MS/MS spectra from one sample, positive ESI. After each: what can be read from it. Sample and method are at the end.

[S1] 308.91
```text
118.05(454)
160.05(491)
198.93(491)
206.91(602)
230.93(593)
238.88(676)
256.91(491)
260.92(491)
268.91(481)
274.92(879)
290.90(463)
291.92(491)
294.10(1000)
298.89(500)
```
Reads as inorganic or metal-containing ion. Retention 5.9 min.

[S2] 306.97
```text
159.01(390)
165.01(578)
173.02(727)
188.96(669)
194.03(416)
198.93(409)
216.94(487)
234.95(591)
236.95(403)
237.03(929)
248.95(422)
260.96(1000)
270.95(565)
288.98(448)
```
Reads as inorganic or metal-containing ion. Retention 5.4 min.

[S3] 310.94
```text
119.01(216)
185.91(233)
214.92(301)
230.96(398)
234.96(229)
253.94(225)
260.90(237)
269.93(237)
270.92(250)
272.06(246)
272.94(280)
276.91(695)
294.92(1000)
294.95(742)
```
Reads as inorganic or metal-containing ion. Retention 5.2 min.

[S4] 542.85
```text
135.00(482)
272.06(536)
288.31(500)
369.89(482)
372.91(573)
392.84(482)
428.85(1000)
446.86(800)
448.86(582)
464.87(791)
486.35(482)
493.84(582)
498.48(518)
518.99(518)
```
Reads as inorganic or metal-containing ion. Retention 5.0 min.

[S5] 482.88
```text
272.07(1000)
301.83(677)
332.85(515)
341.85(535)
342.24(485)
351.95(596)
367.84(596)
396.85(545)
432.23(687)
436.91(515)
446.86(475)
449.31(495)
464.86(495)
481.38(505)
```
Reads as inorganic or metal-containing ion. Retention 5.1 min.

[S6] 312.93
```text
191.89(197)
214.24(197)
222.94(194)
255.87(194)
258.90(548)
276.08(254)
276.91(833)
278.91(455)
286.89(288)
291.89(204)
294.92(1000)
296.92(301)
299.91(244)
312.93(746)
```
Reads as inorganic or metal-containing ion. Retention 6.1 min.

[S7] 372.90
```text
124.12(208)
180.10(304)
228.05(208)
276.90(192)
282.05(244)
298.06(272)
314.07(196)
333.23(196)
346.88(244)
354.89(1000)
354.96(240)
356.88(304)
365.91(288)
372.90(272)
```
Reads as inorganic or metal-containing ion. Retention 5.3 min.

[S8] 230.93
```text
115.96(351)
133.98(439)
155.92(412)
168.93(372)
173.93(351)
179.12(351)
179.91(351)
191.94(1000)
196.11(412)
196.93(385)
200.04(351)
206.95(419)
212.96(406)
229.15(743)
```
Reads as inorganic or metal-containing ion. Retention 5.7 min.

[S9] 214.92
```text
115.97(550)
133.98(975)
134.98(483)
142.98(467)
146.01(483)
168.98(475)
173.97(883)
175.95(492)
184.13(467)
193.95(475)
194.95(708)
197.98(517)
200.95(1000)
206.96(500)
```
Reads as inorganic or metal-containing ion. Retention 5.0 min.

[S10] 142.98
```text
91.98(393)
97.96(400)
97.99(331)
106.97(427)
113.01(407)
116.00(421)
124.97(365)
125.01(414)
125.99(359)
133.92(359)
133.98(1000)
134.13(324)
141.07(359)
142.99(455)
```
Reads as inorganic or metal-containing ion. Retention 5.2 min.

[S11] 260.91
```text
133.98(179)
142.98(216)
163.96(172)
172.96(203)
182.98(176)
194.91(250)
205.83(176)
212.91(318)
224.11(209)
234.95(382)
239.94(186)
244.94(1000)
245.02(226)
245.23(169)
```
Reads as inorganic or metal-containing ion. Retention 5.9 min.

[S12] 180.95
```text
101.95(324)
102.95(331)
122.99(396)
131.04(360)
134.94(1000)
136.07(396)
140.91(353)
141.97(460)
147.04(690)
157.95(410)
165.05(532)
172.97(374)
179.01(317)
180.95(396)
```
Reads as inorganic or metal-containing ion. Retention 5.7 min.

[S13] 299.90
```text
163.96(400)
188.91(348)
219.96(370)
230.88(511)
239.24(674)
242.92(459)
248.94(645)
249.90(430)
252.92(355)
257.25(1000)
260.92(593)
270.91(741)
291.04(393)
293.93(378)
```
Reads as inorganic or metal-containing ion. Retention 6.0 min.

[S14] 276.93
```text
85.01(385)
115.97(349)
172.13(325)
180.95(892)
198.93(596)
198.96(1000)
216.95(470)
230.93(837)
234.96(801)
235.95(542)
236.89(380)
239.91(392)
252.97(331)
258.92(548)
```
Reads as inorganic or metal-containing ion. Retention 5.8 min.

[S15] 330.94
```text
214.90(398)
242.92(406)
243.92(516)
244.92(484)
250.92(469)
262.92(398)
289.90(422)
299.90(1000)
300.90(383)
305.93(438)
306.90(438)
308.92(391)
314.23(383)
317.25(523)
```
Reads as inorganic or metal-containing ion. Retention 5.6 min.

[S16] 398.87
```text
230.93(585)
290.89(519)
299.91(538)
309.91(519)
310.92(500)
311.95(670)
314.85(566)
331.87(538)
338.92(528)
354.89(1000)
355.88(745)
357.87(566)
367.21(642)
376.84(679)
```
Reads as inorganic or metal-containing ion. Retention 5.5 min.

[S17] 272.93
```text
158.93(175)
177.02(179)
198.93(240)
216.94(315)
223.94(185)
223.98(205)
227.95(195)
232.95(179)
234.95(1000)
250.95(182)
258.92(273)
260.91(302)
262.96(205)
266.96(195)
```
Reads as inorganic or metal-containing ion. Retention 6.1 min.

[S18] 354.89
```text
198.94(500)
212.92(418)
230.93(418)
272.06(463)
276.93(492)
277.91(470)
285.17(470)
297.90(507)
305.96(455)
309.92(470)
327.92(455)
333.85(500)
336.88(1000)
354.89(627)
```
Reads as inorganic or metal-containing ion. Retention 5.0 min.

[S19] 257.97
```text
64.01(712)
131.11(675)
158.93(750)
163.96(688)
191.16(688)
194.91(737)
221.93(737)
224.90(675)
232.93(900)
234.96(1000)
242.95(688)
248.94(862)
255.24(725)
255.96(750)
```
Reads as inorganic or metal-containing ion. Retention 5.5 min.

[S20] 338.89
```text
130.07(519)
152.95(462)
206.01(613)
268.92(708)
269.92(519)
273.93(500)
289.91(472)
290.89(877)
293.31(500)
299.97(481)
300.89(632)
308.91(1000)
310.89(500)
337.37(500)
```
Reads as inorganic or metal-containing ion. Retention 5.5 min.

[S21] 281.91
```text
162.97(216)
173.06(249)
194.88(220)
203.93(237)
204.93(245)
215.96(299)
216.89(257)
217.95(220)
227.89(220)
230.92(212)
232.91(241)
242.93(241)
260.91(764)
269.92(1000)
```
Reads as inorganic or metal-containing ion. Retention 5.8 min.

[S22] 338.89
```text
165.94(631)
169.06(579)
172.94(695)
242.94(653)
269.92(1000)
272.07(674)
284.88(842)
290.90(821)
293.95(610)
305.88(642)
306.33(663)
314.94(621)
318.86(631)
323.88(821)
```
Reads as inorganic or metal-containing ion. Retention 5.0 min.

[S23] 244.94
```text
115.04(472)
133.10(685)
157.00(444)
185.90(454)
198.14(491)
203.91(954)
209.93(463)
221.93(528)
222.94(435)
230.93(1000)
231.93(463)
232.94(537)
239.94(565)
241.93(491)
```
Reads as inorganic or metal-containing ion. Retention 5.6 min.

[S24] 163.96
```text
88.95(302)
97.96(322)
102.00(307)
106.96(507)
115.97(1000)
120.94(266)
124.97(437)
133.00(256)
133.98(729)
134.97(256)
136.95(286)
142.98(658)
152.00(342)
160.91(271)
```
Reads as inorganic or metal-containing ion. Retention 5.7 min.

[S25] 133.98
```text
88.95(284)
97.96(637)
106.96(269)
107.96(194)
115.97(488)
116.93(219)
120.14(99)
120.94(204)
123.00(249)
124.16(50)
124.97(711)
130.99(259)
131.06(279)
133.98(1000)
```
Reads as inorganic or metal-containing ion. Retention 5.6 min.

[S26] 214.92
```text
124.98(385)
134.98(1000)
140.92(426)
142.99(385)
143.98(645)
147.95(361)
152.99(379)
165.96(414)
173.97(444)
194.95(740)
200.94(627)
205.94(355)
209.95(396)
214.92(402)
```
Reads as inorganic or metal-containing ion. Retention 5.8 min.

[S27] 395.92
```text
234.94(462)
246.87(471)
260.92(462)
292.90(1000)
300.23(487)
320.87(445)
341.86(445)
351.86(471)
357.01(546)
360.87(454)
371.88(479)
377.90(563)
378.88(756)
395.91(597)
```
Reads as inorganic or metal-containing ion. Retention 5.9 min.

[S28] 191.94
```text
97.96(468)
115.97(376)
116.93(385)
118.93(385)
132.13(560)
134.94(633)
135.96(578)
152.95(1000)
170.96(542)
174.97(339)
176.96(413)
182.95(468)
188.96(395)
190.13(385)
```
Reads as inorganic or metal-containing ion. Retention 5.8 min.

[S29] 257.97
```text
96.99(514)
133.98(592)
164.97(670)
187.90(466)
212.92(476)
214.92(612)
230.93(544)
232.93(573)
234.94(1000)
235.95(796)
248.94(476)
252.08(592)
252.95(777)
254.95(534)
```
Reads as inorganic or metal-containing ion. Retention 6.1 min.

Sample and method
Acquired on: maXis
Study design: Mass spectrometry of mouse samples from a maternal immune stimulation model of autism. Samples cover feces, intestine, cecum, brain and serum, plus plant feed and control runs.
Sample metadata: run type: medium control; dose: 2 mg per 100 uL; material: plant feed
Dataset: Autism MIA mouse model 20140808
Keywords: proteomics
Accession: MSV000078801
